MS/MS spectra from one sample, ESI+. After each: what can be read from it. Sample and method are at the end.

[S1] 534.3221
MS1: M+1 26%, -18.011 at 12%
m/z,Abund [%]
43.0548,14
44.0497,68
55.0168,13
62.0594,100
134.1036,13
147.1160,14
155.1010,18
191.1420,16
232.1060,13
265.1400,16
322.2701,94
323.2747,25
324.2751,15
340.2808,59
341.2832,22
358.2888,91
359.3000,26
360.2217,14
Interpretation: Best ion formula, uncertain: C26H48NO10+. Retention time: 588 s. Collision energy 20.

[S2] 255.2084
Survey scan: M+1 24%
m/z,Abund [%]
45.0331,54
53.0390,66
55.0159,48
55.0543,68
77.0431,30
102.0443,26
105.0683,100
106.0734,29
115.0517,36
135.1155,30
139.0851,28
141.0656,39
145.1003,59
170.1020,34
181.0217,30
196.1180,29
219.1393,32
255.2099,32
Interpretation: Best ion formula, uncertain: C19H27+. Possibly formed in the source. Some main peaks are unassigned, so the spectrum may be mixed. Retention time: 591 s. Collision energy 20.

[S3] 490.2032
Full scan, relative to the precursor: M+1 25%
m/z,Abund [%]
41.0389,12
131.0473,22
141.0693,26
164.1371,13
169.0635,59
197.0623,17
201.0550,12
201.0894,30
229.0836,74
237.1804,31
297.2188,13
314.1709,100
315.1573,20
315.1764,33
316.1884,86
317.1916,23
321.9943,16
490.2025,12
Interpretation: Fragments with one fitting formula: 141.0693 C11H9+. Formula: undetermined. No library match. Retention time: 587 s. Collision energy 20.

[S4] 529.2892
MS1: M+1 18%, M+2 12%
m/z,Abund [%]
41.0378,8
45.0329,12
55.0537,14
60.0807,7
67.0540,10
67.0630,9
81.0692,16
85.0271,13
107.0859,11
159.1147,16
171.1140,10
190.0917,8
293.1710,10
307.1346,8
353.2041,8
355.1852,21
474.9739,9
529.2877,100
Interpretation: Fragments with one fitting formula: 81.0692 C6H9+, 67.0540 C5H7+, 60.0807 C3H10N+, 55.0537 C4H7+, 45.0329 C2H5O+, 41.0378 C3H5+. Formula: undetermined. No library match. Retention time: 587 s. Collision energy 20.

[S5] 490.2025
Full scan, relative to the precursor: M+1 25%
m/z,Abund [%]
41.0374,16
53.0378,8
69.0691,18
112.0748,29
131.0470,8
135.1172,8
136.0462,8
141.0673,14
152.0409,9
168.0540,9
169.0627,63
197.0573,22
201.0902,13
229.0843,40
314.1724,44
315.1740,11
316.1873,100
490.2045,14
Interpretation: Mass differences fit C6H8O6 to 314.1724. Fragments with one fitting formula: 168.0540 C10H6N3+, 112.0748 C6H10NO+, 69.0691 C5H9+, 53.0378 C4H5+. Formula: undetermined. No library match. Retention time: 588 s. Collision energy 20.

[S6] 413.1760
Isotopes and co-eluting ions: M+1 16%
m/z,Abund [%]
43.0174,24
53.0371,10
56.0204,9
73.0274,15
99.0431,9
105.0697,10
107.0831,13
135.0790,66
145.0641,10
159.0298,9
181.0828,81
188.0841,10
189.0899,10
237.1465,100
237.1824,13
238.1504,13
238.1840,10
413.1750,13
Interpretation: Mass differences fit C6H8O6 to 237.1465. Fragments with one fitting formula: 135.0790 C9H11O+, 99.0431 C5H7O2+, 73.0274 C3H5O2+, 43.0174 C2H3O+. Formula: undetermined. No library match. Retention time: 589 s. Collision energy 20.

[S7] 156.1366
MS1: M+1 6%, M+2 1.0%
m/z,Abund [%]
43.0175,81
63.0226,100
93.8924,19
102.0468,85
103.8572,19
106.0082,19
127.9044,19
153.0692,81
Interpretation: Ion formula C9H18NO+; adduct and structure open. A better scan would help confirm this. Some main peaks are unassigned, so the spectrum may be mixed. Retention time: 589 s. Collision energy 20.

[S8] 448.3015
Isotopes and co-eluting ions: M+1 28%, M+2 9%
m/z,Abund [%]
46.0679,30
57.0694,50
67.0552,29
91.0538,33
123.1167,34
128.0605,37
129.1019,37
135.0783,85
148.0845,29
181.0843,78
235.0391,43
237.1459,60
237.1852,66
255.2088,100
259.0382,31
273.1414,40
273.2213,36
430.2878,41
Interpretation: Best ion formula, uncertain: C26H42NO5+. Retention time: 590 s. Collision energy 20.

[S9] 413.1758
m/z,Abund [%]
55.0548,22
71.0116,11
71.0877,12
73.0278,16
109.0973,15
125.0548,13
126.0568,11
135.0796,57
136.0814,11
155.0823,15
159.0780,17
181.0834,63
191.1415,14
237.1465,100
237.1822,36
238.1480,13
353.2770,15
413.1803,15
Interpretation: Mass differences fit C6H8O6 to 237.1465. Fragments with one fitting formula: 135.0796 C9H11O+, 73.0278 C3H5O2+. Formula: undetermined. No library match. The spectrum may be mixed. Retention time: 589 s. Collision energy 20.

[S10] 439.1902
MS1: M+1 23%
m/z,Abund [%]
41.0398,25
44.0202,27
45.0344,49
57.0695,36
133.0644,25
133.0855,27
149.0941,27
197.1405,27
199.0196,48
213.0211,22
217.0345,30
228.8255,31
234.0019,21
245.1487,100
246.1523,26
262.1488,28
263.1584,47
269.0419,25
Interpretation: Best ion formula, uncertain: C20H32NaO9+. Retention time: 588 s. Collision energy 20.

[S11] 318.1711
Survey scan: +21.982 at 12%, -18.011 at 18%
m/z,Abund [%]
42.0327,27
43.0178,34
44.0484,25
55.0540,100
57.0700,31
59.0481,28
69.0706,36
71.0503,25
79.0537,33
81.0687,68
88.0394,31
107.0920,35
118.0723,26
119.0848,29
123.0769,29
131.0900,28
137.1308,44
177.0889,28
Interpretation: Fragments with one fitting formula: 119.0848 C9H11+, 81.0687 C6H9+, 79.0537 C6H7+, 57.0700 C4H9+, 55.0540 C4H7+, 43.0178 C2H3O+. Formula: undetermined. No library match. Retention time: 589 s. Collision energy 20.

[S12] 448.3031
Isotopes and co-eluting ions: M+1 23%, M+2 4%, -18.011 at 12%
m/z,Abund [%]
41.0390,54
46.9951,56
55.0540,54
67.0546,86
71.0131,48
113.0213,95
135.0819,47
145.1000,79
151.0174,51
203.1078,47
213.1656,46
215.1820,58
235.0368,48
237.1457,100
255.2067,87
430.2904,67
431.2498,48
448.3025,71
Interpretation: Best ion formula, uncertain: C26H42NO5+. A better scan would help confirm this. Retention time: 590 s. Collision energy 20.

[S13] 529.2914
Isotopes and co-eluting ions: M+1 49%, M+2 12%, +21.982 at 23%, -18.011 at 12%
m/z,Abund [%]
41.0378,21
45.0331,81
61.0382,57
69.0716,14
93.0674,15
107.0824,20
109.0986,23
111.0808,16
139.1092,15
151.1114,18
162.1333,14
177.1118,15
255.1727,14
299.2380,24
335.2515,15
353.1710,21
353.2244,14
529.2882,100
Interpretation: Fragments with one fitting formula: 45.0331 C2H5O+, 41.0378 C3H5+. Formula: undetermined. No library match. Retention time: 590 s. Collision energy 20.

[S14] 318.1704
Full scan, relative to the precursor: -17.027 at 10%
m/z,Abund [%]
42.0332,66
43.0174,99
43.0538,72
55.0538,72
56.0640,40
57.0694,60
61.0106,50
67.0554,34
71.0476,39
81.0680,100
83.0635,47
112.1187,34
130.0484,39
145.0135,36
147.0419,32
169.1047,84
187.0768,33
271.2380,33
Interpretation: Fragments with one fitting formula: 57.0694 C4H9+, 55.0538 C4H7+, 43.0538 C3H7+, 43.0174 C2H3O+, 42.0332 C2H4N+. Formula: undetermined. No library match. Retention time: 587 s. Collision energy 20.

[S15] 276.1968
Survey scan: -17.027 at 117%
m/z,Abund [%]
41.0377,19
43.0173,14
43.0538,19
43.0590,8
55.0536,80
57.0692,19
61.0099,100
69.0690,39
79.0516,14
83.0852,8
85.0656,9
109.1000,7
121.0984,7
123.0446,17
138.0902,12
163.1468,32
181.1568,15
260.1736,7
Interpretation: Formula candidates: C14H30NO2S+ (score 0.58, explains 67%). Top candidate: [M+H]+ of C14H29NO2S. If C14H30NO2S+: fragments: 181.1568 C12H21O+, 163.1468 C12H19+, 138.0902 C8H12NO+, 109.1000 C8H13+, 83.0852 C6H11+, 69.0690 C5H9+, 61.0099 C2H5S+, 57.0692 C4H9+, 55.0536 C4H7+, 43.0538 C3H7+, 43.0173 C2H3O+, 41.0377 C3H5+. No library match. Retention time: 591 s. Collision energy 20.

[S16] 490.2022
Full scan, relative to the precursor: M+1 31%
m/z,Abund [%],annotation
85.0277,11,C4H5O2+
131.0480,18,C9H7O+
137.0585,34,C8H9O2+
141.0680,26,C11H9+
164.1044,12,
169.0632,28,C12H9O+
180.1302,11,
186.0978,13,
201.0887,14,C13H13O2+
229.0836,84,C14H13O3+
231.1003,11,C14H15O3+
238.1887,18,
295.1346,11,
314.1732,100,C19H24NO3+
315.1513,16,
315.1762,22,
316.1869,98,
490.2048,12,C25H32NO9+ precursor
Interpretation: Best ion formula, uncertain: C25H32NO9+. Estimated probability 0.63. Retention time: 588 s. Collision energy 20.

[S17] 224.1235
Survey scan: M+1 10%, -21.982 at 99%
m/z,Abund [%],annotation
41.0383,100,C3H5+
53.0368,62,
55.0551,81,
65.0384,29,C5H5+
67.0528,78,C5H7+
71.0477,45,C4H7O+
73.0288,39,C3H5O2+
77.0392,33,
79.0538,41,C6H7+
93.0701,40,C7H9+
107.0531,30,
115.0519,29,
121.1008,39,C9H13+
122.0591,33,C7H8NO+
129.0353,35,
135.1171,40,
163.1111,32,
177.1595,28,
Interpretation: Best ion formula, uncertain: C10H19NNaO3+. Another ion of the same compound would help confirm this. Estimated probability 0.85. Retention time: 589 s. Collision energy 20.

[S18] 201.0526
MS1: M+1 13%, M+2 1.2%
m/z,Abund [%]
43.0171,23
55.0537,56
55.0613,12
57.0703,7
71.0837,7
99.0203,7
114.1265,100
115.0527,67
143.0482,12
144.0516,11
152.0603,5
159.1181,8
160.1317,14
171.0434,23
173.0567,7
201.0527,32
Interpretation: Ion formula C12H9O3+; adduct and structure open. A better scan would help confirm this. Retention time: 587 s. Collision energy 20.

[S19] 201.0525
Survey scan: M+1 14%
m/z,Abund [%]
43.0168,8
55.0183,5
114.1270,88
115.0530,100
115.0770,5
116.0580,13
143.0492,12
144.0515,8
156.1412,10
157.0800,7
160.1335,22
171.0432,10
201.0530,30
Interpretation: Ion formula C12H9O3+; adduct and structure open. A better scan would help confirm this. Retention time: 588 s. Collision energy 20.

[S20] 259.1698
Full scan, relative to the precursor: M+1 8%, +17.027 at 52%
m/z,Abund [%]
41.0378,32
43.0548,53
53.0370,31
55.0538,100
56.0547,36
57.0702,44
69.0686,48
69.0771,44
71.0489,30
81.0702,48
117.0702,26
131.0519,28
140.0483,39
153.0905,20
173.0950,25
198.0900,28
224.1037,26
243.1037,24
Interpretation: Fragments with one fitting formula: 71.0489 C4H7O+, 55.0538 C4H7+, 41.0378 C3H5+. Formula: undetermined. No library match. Retention time: 590 s. Collision energy 20.

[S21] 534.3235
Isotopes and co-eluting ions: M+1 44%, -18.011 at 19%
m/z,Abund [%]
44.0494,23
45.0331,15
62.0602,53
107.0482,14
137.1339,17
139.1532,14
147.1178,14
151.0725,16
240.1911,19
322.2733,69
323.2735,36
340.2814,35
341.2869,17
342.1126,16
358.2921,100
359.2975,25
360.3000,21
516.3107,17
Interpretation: Fragments with one fitting formula: 107.0482 C7H7O+, 45.0331 C2H5O+, 44.0494 C2H6N+. Formula: undetermined. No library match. Retention time: 588 s. Collision energy 20.

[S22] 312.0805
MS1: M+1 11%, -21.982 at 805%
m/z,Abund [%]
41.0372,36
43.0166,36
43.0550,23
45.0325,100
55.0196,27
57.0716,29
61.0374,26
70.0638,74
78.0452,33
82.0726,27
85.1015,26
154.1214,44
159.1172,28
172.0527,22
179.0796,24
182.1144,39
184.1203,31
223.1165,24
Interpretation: Ion formula C15H15NNaO5+; adduct and structure open. Another ion of the same compound would help confirm this. Retention time: 589 s. Collision energy 20.

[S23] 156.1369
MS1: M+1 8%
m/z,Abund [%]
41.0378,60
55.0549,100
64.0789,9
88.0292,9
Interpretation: Ion formula C9H18NO+; adduct and structure open. Retention time: 588 s. Collision energy 20.

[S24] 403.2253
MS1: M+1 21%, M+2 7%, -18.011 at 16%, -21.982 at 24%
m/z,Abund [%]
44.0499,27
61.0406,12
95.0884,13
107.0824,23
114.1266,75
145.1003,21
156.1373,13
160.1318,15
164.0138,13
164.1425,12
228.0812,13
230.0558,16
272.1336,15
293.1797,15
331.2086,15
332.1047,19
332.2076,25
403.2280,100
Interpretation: Fragments with one fitting formula: 164.1425 C11H18N+, 160.1318 C8H18NO2+, 156.1373 C9H18NO+, 145.1003 C11H13+, 114.1266 C7H16N+. Formula: undetermined. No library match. Retention time: 590 s. Collision energy 20.

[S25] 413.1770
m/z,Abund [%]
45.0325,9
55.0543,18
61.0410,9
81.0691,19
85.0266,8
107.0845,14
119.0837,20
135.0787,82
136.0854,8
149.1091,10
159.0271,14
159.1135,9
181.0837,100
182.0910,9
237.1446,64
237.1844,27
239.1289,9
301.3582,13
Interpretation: Fragments with one fitting formula: 136.0854 C7H10N3+, 107.0845 C8H11+, 81.0691 C6H9+, 55.0543 C4H7+. Formula: undetermined. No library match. The spectrum may be mixed. Retention time: 590 s. Collision energy 20.

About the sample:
Organism or sample type: Homo sapiens
Acquired on: Bruker TIMS tof MS
Study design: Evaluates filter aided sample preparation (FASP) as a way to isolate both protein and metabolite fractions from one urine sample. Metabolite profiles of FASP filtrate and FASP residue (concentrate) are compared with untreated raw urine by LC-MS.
Extract: FASP residue (concentrate)
Material: urine
Sample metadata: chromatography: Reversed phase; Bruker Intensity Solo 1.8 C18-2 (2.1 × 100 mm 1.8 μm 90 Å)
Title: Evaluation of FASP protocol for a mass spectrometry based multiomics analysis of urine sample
